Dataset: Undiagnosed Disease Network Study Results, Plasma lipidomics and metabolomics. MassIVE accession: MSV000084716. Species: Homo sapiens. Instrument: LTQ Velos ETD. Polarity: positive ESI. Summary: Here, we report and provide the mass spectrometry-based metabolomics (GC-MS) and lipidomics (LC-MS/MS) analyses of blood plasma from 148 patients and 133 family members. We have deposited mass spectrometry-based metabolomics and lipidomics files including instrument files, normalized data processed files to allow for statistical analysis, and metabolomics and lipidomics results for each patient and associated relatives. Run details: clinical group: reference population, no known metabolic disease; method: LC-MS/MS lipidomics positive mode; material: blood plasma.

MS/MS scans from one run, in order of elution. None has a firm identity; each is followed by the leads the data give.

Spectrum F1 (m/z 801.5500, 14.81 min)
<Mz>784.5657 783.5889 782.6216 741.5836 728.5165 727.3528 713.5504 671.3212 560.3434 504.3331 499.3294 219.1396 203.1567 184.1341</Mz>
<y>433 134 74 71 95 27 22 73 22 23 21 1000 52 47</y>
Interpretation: Best ion formula, uncertain: C48H73N4O6+. A better scan would help confirm this.

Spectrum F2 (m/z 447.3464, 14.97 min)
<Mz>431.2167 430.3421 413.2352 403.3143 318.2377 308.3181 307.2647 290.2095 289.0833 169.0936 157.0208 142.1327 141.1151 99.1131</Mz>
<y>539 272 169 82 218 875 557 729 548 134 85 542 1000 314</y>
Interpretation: Best ion formula, uncertain: C28H47O4+. A better scan would help confirm this. Much of the strong signal is not assigned to this ion.

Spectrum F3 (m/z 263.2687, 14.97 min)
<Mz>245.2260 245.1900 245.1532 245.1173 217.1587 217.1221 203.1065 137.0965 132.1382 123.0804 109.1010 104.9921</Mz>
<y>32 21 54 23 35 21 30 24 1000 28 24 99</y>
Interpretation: Best ion formula, uncertain: C14H35N2O2+.
Assigned peaks: 132.1382 C7H18NO+

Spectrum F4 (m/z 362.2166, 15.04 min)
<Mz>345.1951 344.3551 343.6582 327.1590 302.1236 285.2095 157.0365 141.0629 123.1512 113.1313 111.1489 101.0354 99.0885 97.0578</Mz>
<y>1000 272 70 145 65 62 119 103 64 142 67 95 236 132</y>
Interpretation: Composition C17H32NO7+; not identified further. A better scan would help confirm this.

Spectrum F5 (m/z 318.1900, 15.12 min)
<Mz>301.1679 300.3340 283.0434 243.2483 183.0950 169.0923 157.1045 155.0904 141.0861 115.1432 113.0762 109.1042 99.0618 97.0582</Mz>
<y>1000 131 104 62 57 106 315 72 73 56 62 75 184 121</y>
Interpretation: Composition C15H28NO6+; not identified further. A better scan would help confirm this.

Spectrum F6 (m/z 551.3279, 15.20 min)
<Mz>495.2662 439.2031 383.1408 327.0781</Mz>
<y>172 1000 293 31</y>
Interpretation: Tentatively bis(2,4-ditert-butylphenyl) phenyl phosphate, CC(C)(C)c1ccc(OP(=O)(Oc2ccccc2)Oc2ccc(C(C)(C)C)cc2C(C)(C)C)c(C(C)(C)C)c1 (C34H47O4P, [M+H]+). Class: Organic phosphoric acids and derivatives.
Assigned peaks: 383.1408 C22H24O4P+; 439.2031 C26H32O4P+; 495.2662 C30H40O4P+
Ranked candidates for C34H47O4P [M+H]+: 0.55 bis(2,4-ditert-butylphenyl) phenyl phosphate, CC(C)(C)c1ccc(OP(=O)(Oc2ccccc2)Oc2ccc(C(C)(C)C)cc2C(C)(C)C)c(C(C)(C)C)c1; 0.45 not listed

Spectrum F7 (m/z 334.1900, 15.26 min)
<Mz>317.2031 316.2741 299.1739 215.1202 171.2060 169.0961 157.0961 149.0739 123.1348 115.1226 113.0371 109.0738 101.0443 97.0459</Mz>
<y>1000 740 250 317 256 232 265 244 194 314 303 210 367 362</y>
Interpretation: Small ions: 115.1226 C6H15N2+. No formula scored well. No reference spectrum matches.

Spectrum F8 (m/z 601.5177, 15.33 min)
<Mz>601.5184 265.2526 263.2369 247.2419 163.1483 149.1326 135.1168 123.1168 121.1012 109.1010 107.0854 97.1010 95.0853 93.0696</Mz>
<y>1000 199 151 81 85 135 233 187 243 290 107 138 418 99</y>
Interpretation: Ion C39H69O4+, likely [M+H-H2O]+ of C39H70O5; structure open.
Assigned peaks: 93.0696 C7H9+; 95.0853 C7H11+; 97.1010 C7H13+; 107.0854 C8H11+; 109.1010 C8H13+; 121.1012 C9H13+; 123.1168 C9H15+; 135.1168 C10H15+; 149.1326 C11H17+; 163.1483 C12H19+; 247.2419 C18H31+; 263.2369 C18H31O+; 265.2526 C18H33O+; 601.5184 C39H69O4+ (precursor)

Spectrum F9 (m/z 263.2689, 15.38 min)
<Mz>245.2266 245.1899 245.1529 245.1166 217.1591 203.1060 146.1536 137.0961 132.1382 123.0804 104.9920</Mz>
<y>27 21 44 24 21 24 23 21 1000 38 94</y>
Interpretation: Best ion formula, uncertain: C14H35N2O2+.
Assigned peaks: 132.1382 C7H18NO+

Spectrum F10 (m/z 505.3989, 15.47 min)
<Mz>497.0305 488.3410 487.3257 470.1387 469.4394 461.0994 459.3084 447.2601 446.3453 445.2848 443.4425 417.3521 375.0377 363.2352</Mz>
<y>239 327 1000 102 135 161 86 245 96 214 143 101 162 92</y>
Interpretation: Best ion formula, uncertain: C30H53N2O4+. A better scan would help confirm this.

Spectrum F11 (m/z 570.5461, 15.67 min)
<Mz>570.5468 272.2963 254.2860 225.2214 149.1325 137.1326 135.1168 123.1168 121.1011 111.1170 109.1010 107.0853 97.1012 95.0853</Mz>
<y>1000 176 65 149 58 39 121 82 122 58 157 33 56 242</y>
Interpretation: Small ions: 149.1325 C11H17+, 137.1326 C10H17+, 135.1168 C10H15+, 123.1168 C9H15+, 121.1011 C9H13+, 111.1170 C8H15+, 109.1010 C8H13+, 107.0853 C8H11+, 97.1012 C7H13+, 95.0853 C7H11+. No formula scored well. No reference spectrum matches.

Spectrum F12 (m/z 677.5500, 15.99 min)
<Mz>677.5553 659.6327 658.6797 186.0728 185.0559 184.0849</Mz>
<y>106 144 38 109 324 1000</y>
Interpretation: Best ion formula, uncertain: C37H76N2O6P+. What was isolated is the M+2 isotope of that ion.

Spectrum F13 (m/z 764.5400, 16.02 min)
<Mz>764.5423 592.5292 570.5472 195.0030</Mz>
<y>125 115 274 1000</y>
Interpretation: Best ion formula, uncertain: C40H79NO10P+. A better scan would help confirm this. Much of the strong signal is not assigned to this ion.

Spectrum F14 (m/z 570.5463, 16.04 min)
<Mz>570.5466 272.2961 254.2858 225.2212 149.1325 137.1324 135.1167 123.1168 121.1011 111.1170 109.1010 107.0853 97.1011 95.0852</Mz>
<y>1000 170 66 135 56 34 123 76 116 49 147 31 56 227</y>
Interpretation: Small ions: 149.1325 C11H17+, 137.1324 C10H17+, 135.1167 C10H15+, 123.1168 C9H15+, 121.1011 C9H13+, 111.1170 C8H15+, 109.1010 C8H13+, 107.0853 C8H11+, 97.1011 C7H13+, 95.0852 C7H11+. No formula scored well. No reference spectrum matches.

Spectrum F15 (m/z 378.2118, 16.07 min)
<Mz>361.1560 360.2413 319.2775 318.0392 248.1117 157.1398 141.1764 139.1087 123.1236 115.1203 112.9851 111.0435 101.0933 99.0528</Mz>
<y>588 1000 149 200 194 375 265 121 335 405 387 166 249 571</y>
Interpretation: Best ion formula, uncertain: C17H32NO8+. A better scan would help confirm this.
